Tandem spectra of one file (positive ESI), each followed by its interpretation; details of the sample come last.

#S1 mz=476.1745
	(69.0337 : 4) [C4H5O+]
	(70.0654 : 9) [C4H8N+]
	(72.0809 : 4) [C4H10N+]
	(84.0444 : 6) [C4H6NO+]
	(84.0807 : 4) [C5H10N+]
	(85.0285 : 13) [C4H5O2+]
	(86.0965 : 12) [C5H12N+]
	(97.0284 : 9) [C5H5O2+]
	(99.0438 : 6) [C5H7O2+]
	(103.0390 : 7) [C4H7O3+]
	(106.0652 : 16) [C7H8N+]
	(108.0807 : 27) [C7H10N+]
	(109.0284 : 5) [C6H5O2+]
	(124.0756 : 13) [C7H10NO+]
	(127.0390 : 22) [C6H7O3+]
	(134.0600 : 15) [C8H8NO+]
	(136.0755 : 13) [C8H10NO+]
	(137.0597 : 4) [C8H9O2+]
	(145.0493 : 4) [C6H9O4+]
	(147.0438 : 4) [C9H7O2+]
	(152.0706 : 100) [C8H10NO2+]
	(153.0743 : 8)
	(170.0811 : 66) [C8H12NO3+]
	(171.0848 : 7)
	(179.0703 : 4) [C10H11O3+]
	(242.0999 : 6)
	(258.0657 : 9)
	(276.0748 : 19)
	(458.1657 : 11) [C20H28NO11+ (loss of H2O)]
	(476.1757 : 49) [precursor]
Interpretation: [M+H]+ of C20H29NO12; a weak lead is Cc1ncc(COC2OC(COC(=O)CC(C)(O)CC(=O)O)C(O)C(O)C2O)c(CO)c1O or something close to it. RT = 0.6 min.
Ranked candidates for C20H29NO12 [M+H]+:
  Cc1ncc(COC2OC(COC(=O)CC(C)(O)CC(=O)O)C(O)C(O)C2O)c(CO)c1O: 23%
  not listed: 77%

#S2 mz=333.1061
	(60.0449 : 7) [C2H6NO+]
	(70.0655 : 11) [C4H8N+]
	(72.0810 : 10) [C4H10N+]
	(84.0447 : 5) [C4H6NO+]
	(84.0809 : 8) [C5H10N+]
	(86.0965 : 37) [C5H12N+]
	(87.0442 : 4) [C4H7O2+]
	(114.0662 : 13)
	(121.0648 : 5) [C8H9O+]
	(124.0393 : 29) [C6H6NO2+]
	(127.0390 : 13) [C6H7O3+]
	(129.1023 : 5) [C6H13N2O+]
	(137.0597 : 13) [C8H9O2+]
	(148.0603 : 5) [C5H10NO4+]
	(152.0318 : 57) [C5H7NNaO3+]
	(155.0338 : 6) [C7H7O4+]
	(157.1337 : 12)
	(158.0576 : 5) [C8H9NNaO+]
	(170.0426 : 8) [C5H9NNaO4+]
	(171.0640 : 6)
	(187.1441 : 11)
	(204.0632 : 100) [C9H11NNaO3+]
	(205.0665 : 10)
	(215.1389 : 6)
	(271.1203 : 6)
	(288.0840 : 7) [C13H15NNaO5+ (loss of CH3NO)]
	(297.0841 : 5)
	(314.1503 : 5)
	(315.0941 : 21) [C14H16N2NaO5+ (loss of H2O)]
	(333.1067 : 56) [precursor]
Interpretation: [M+Na]+ of C14H18N2O6; a weak lead is Glutamyltyrosine, NC(CCC(=O)NC(Cc1ccc(O)cc1)C(=O)O)C(=O)O or something close to it. Class: Carboxylic acids and derivatives. This scan alone may not settle the call. RT = 0.6 min.
Ranked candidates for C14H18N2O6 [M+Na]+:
  Glutamyltyrosine, NC(CCC(=O)NC(Cc1ccc(O)cc1)C(=O)O)C(=O)O: 10%
  NC(CCC(=O)OC(=O)C(N)Cc1ccc(O)cc1)C(=O)O: 5%
  not listed: 85%

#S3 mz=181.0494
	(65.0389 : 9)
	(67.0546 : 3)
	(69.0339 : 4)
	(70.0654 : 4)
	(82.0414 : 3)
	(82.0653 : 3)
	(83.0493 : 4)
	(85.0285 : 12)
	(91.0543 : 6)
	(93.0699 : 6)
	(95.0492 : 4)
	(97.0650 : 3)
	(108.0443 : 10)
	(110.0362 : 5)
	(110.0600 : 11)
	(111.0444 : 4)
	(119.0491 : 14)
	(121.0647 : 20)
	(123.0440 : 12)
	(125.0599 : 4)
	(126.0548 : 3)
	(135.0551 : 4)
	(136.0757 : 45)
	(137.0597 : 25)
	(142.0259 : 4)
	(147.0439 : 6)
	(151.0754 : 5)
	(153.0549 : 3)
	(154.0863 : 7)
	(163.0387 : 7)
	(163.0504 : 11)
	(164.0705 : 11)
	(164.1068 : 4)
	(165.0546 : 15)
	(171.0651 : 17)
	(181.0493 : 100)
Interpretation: Ion formula C9H9O4+; adduct and structure open. RT = 0.7 min

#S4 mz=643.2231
	(70.0654 : 7) [C4H8N+]
	(84.0445 : 8) [C4H6NO+]
	(85.0283 : 13) [C4H5O2+]
	(97.0283 : 22) [C5H5O2+]
	(123.0438 : 6) [C7H7O2+]
	(127.0387 : 5) [C6H7O3+]
	(130.0496 : 7) [C5H8NO3+]
	(136.0757 : 35) [C8H10NO+]
	(145.0494 : 8)
	(147.0439 : 5) [C9H7O2+]
	(152.0317 : 29) [C5H7NNaO3+]
	(152.0567 : 11)
	(165.0546 : 46) [C9H9O3+]
	(182.0811 : 56) [C9H12NO3+]
	(204.0630 : 58) [C9H11NNaO3+]
	(205.0664 : 6)
	(248.0916 : 5) [C13H14NO4+]
	(294.0964 : 8)
	(311.1228 : 35)
	(312.1255 : 7)
	(315.0948 : 16)
	(333.1053 : 100)
	(334.1084 : 18)
Interpretation: Ion formula probably C28H36N4NaO12+. This ion alone may not settle the call. RT = 0.6 min

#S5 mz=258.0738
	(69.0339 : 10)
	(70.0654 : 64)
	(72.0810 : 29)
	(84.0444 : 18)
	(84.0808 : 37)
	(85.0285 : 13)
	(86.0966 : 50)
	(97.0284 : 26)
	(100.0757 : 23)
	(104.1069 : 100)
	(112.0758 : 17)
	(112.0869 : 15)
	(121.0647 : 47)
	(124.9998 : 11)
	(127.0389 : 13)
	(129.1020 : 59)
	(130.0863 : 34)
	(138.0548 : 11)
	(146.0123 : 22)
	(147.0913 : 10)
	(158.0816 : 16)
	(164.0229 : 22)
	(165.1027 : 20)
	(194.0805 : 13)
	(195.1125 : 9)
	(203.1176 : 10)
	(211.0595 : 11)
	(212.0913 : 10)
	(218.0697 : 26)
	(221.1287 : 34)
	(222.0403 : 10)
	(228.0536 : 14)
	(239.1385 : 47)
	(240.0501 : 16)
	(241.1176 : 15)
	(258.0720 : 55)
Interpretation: Ion formula probably C12H13NNaO4+. This ion alone may not settle the call. RT = 0.6 min

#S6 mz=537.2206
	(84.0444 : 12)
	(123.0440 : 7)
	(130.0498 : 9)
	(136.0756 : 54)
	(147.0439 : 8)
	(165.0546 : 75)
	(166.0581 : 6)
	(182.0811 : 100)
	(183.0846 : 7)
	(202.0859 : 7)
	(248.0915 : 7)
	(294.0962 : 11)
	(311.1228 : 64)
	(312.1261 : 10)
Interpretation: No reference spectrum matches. No formula scored well. Low-mass fragments fit 130.0498 C5H8NO3+, 84.0444 C4H6NO+. RT = 0.6 min

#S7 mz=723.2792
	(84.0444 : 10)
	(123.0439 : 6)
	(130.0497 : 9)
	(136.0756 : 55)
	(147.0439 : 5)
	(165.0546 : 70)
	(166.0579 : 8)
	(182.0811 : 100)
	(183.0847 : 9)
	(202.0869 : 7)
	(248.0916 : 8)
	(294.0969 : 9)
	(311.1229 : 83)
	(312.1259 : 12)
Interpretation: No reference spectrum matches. No formula scored well. Low-mass fragments fit 130.0497 C5H8NO3+, 84.0444 C4H6NO+. RT = 0.6 min

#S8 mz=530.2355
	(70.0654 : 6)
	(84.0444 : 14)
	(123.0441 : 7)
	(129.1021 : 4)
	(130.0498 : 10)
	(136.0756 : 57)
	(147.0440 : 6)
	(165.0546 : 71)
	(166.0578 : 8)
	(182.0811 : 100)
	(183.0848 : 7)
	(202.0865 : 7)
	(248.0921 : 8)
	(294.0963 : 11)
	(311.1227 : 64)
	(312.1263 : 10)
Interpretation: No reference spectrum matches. No formula scored well. Low-mass fragments fit 130.0498 C5H8NO3+, 84.0444 C4H6NO+, 70.0654 C4H8N+. RT = 0.6 min

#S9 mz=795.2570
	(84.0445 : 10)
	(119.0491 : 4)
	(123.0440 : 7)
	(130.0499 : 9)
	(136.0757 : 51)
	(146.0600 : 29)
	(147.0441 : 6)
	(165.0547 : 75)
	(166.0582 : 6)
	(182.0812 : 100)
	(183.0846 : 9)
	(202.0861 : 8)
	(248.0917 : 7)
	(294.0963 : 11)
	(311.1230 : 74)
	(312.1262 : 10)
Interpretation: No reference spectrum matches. No formula scored well. Low-mass fragments fit 130.0499 C5H8NO3+, 84.0445 C4H6NO+. RT = 0.6 min

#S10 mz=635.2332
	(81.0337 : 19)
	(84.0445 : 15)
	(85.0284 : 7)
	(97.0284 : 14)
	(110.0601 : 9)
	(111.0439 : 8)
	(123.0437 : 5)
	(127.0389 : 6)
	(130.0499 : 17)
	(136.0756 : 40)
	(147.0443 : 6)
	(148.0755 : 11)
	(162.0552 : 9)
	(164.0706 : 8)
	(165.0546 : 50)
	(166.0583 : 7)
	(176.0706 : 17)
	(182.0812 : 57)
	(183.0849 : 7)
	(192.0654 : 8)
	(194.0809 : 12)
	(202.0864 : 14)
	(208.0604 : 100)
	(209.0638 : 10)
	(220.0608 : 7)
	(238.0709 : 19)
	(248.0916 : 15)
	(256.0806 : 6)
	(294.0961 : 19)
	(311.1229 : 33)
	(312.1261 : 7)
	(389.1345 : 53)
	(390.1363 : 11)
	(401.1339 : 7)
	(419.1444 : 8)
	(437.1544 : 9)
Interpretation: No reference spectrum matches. No formula scored well. Low-mass fragments fit 130.0499 C5H8NO3+, 85.0284 C4H5O2+, 84.0445 C4H6NO+. Commonly read as 84.0445 (glutamate or glutamine fragment), though other structures fit. RT = 0.6 min

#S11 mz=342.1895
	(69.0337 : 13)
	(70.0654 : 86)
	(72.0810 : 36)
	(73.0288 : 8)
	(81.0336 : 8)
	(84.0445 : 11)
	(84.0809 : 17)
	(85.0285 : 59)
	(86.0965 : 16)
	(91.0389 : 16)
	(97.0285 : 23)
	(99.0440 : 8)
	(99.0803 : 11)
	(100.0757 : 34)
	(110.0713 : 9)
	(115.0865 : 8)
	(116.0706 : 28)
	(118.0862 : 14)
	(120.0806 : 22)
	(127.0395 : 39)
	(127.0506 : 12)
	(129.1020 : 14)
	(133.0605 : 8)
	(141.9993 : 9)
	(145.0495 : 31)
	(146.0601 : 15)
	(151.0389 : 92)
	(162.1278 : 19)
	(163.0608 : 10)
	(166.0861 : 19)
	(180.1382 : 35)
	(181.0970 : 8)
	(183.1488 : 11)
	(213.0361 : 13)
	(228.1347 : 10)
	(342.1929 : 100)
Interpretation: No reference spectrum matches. Tentative formulas, best first: C17H28NO6+ (93% of fragment height). Precursor loses C6H10O5 to 180.1382, C6H12O6 to 162.1278. Low-mass fragments fit 162.1278 C11H16N+, 127.0395 C6H7O3+, 120.0806 C8H10N+, 118.0862 C5H12NO2+, 116.0706 C5H10NO2+, 115.0865 C5H11N2O+, 91.0389 C3H7O3+, 86.0965 C5H12N+, 85.0285 C4H5O2+, 84.0809 C5H10N+, 84.0445 C4H6NO+, 73.0288 C3H5O2+, 72.0810 C4H10N+, 70.0654 C4H8N+, 69.0337 C4H5O+. Commonly read as 120.0806 (phenylalanine immonium), 86.0965 (leucine or isoleucine immonium), 84.0809 (lysine or pipecolate immonium), though other structures fit. RT = 0.5 min

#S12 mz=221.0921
	(72.0446 : 7) [C3H6NO+]
	(85.0648 : 6) [C5H9O+]
	(90.0549 : 78) [C3H8NO2+]
	(98.0236 : 7) [C4H4NO2+]
	(103.0753 : 6)
	(116.0341 : 12) [C4H6NO3+]
	(124.0756 : 9) [C7H10NO+ (loss of C4H3NO2)]
	(130.0650 : 17) [C9H8N+ (loss of C2H5NO3)]
	(132.0442 : 7) [C8H6NO+ (loss of C3H7NO2)]
	(142.0862 : 6)
	(157.0760 : 8) [C10H9N2+ (loss of CH2O2 + H2O)]
	(158.0600 : 32) [C10H8NO+ (loss of CH5NO2)]
	(175.0865 : 100) [C10H11N2O+ (loss of CH2O2)]
	(176.0902 : 12)
	(184.0967 : 18)
	(202.1073 : 22)
	(221.0920 : 24) [precursor]
Interpretation: [M+H]+ of C11H12N2O3; best candidate, uncertain: Oxindolylalanine, NC(CC1C(=O)Nc2ccccc21)C(=O)O. RT = 0.6 min.
Ranked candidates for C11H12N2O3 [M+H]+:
  Oxindolylalanine, NC(CC1C(=O)Nc2ccccc21)C(=O)O: 56%
  2-(3-amino-2-oxo-3,4-dihydro-1H-quinolin-4-yl)acetic acid, NC1C(=O)Nc2ccccc2C1CC(=O)O: 4%
  2-amino-3-(3-hydroxyindol-3-yl)propanoic acid, NC(CC1(O)C=Nc2ccccc21)C(=O)O: 4%
  O=C(O)C1CC2(O)c3ccccc3NC2N1: 4%
  not listed: 32%

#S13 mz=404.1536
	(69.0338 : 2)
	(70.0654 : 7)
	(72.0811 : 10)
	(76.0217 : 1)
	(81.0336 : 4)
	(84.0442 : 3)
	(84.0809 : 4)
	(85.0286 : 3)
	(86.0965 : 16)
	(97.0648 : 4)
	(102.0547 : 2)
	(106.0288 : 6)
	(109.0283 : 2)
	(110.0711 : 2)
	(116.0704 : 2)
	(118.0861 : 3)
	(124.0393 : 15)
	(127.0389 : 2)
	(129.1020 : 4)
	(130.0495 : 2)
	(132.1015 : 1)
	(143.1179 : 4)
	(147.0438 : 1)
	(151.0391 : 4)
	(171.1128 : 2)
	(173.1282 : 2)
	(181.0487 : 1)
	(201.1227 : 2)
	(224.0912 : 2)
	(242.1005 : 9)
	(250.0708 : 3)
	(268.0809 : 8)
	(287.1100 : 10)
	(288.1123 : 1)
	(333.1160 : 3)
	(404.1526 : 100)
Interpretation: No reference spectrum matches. No formula scored well. Precursor loses C6H10O5 to 242.1005, C6H12O6 to 224.0912. Low-mass fragments fit 130.0495 C5H8NO3+, 118.0861 C5H12NO2+, 116.0704 C5H10NO2+, 102.0547 C4H8NO2+, 86.0965 C5H12N+, 85.0286 C4H5O2+, 84.0809 C5H10N+, 84.0442 C4H6NO+, 72.0811 C4H10N+, 70.0654 C4H8N+, 69.0338 C4H5O+. Commonly read as 86.0965 (leucine or isoleucine immonium), 84.0809 (lysine or pipecolate immonium), 84.0442 (glutamate or glutamine fragment), though other structures fit. RT = 0.7 min

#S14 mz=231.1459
	(70.0654 : 8) [C4H8N+]
	(72.0811 : 8) [C4H10N+]
	(83.0492 : 5) [C5H7O+]
	(84.0445 : 4) [C4H6NO+]
	(84.0809 : 10) [C5H10N+]
	(86.0601 : 12) [C4H8NO+]
	(86.0965 : 13) [C5H12N+]
	(97.0285 : 8) [C5H5O2+]
	(98.0601 : 10) [C5H8NO+]
	(99.0441 : 6) [C5H7O2+]
	(101.0234 : 6) [C4H5O3+]
	(114.0662 : 100) [C4H8N3O+]
	(114.0914 : 4) [C6H12NO+]
	(114.1277 : 4) [C7H16N+]
	(115.0389 : 8) [C5H7O3+]
	(115.0696 : 4)
	(118.0862 : 6) [C5H12NO2+]
	(125.0234 : 5) [C6H5O3+]
	(126.0913 : 12) [C7H12NO+]
	(129.1023 : 6) [C6H13N2O+]
	(182.0811 : 4)
	(186.0218 : 4)
	(186.1490 : 6)
	(189.1230 : 4) [C8H17N2O3+ (loss of CH2N2)]
	(194.0813 : 5)
	(212.0921 : 4)
	(231.1466 : 16) [precursor]
Interpretation: Likely formula C9H18N4O3 ([M+H]+, ion C9H19N4O3+). Class: Carboxylic acids and derivatives. This scan alone may not settle the call. RT = 0.5 min.
Ranked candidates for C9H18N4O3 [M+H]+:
  CC(C)C(NC(=O)CN(C)C(=N)N)C(=O)O: 30%
  CC(NC(=N)N)C(=O)NC(C(=O)O)C(C)C (in silico): 6%
  not listed: 64%

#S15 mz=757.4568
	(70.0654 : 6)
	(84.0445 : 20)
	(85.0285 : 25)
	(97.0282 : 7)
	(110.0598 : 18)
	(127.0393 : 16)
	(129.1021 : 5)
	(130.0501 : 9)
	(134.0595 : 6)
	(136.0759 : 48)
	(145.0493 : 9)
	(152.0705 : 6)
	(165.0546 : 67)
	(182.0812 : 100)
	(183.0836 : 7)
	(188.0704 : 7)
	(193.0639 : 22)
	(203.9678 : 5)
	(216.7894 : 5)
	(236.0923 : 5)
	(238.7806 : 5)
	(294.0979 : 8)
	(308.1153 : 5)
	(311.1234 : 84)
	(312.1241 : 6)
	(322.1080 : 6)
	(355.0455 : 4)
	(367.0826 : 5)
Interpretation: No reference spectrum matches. No formula scored well. Low-mass fragments fit 136.0759 C8H10NO+, 130.0501 C5H8NO3+, 127.0393 C6H7O3+, 85.0285 C4H5O2+, 84.0445 C4H6NO+, 70.0654 C4H8N+. Commonly read as 136.0759 (tyrosine immonium), 84.0445 (glutamate or glutamine fragment), though other structures fit. RT = 0.6 min

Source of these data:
Sample origin: Mus musculus
Mass spectrometer: Q Exactive
Preparation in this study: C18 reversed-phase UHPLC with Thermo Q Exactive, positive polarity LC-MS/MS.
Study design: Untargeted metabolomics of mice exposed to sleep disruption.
Strain: C57BL/6N
Method: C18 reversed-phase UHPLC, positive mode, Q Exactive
Treatment: sleep disruption (group not specified)
Title: ONR MouseStudy
Keywords: Sleep disruption
Repository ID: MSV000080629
